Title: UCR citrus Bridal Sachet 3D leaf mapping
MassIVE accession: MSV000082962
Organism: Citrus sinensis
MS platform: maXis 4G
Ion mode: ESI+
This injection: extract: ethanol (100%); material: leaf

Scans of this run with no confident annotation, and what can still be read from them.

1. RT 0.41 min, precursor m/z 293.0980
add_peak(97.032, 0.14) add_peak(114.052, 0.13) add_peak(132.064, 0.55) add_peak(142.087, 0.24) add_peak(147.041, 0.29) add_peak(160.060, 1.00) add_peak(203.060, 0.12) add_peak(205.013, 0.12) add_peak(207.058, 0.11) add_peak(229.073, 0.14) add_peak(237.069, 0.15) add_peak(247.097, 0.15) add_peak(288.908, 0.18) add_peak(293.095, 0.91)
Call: Tentatively EDTA, O=C(O)CN(CCN(CC(=O)O)CC(=O)O)CC(=O)O (C10H16N2O8, [M+H]+). (p = 0.58).
Peak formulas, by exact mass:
293.095: precursor
237.069: C7H13N2O7+
160.060: C6H10NO4+
142.087: C7H12NO2+
132.064: C5H10NO3+
Possible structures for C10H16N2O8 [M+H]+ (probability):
0.58 EDTA, O=C(O)CN(CCN(CC(=O)O)CC(=O)O)CC(=O)O
0.42 other

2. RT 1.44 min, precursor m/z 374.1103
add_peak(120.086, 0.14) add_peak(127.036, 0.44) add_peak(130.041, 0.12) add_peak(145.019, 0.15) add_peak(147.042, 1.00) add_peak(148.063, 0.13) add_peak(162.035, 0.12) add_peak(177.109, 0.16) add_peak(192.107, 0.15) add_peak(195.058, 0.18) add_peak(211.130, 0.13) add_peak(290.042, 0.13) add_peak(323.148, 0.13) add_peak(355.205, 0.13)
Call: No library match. Tentative formulas, best first: C14H21N3O7P+ 0.16.

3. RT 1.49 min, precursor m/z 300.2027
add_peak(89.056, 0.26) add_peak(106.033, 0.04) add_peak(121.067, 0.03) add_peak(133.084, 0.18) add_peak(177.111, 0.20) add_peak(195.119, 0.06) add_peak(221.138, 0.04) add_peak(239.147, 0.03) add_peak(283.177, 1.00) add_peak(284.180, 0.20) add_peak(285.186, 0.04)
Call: Best ion formula, uncertain: C12H30NO7+. This ion alone may not settle the call. (p = 0.79).
Peak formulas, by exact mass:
283.177: C12H27O7+
133.084: C6H13O3+

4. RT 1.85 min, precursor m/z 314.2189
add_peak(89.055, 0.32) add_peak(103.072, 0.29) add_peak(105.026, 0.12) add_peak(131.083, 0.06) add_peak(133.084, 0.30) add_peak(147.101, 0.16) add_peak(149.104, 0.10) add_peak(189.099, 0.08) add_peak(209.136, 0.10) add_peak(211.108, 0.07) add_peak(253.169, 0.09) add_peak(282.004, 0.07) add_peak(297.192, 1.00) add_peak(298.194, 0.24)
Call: Best ion formula, uncertain: C13H32NO7+. This scan alone may not settle the call. (p = 0.71).
Peak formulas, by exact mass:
297.192: C13H29O7+
209.136: C9H21O5+
147.101: C7H15O3+
133.084: C6H13O3+
Possible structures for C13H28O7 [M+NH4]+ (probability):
0.13 hexaethylene glycol monomethyl ether, COCCOCCOCCOCCOCCOCCO
0.87 other

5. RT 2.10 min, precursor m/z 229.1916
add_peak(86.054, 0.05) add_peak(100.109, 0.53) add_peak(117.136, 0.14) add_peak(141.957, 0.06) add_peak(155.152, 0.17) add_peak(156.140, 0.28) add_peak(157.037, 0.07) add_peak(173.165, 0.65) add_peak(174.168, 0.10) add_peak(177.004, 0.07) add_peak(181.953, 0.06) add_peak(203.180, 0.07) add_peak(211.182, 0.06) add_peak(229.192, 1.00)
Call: Best ion formula, uncertain: C12H25N2O2+. This scan alone may not settle the call.

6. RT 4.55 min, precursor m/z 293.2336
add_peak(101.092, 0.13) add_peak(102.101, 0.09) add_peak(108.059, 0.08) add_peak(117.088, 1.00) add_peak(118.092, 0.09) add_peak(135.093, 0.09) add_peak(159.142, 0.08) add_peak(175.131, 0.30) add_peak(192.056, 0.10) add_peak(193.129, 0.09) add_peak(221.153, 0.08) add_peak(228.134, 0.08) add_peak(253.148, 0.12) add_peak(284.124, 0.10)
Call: Composition C15H33O5+; not identified further. This scan alone may not settle the call. Some main peaks are unassigned, so the spectrum may be mixed.

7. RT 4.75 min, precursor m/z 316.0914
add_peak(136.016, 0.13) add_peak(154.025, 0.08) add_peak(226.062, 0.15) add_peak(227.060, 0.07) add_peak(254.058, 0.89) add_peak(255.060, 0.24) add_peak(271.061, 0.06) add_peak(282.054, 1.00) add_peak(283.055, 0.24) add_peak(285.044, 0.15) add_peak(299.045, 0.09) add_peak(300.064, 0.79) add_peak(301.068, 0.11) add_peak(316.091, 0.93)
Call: Best ion formula, uncertain: C17H15O6+. What was isolated is the M+1 isotope of that ion. (p = 0.84)

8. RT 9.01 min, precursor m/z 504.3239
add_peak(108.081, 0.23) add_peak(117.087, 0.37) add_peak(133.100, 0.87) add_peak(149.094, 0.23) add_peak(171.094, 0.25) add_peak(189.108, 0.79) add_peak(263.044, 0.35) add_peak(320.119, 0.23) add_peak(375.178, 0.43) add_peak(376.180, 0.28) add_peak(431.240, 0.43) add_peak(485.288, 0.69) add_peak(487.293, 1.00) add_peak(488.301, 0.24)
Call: Best ion formula, uncertain: C31H42N3O3+. This scan alone may not settle the call. (p = 0.71).
Peak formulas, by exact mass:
487.293: C31H39N2O3+
133.100: C10H13+
108.081: C7H10N+
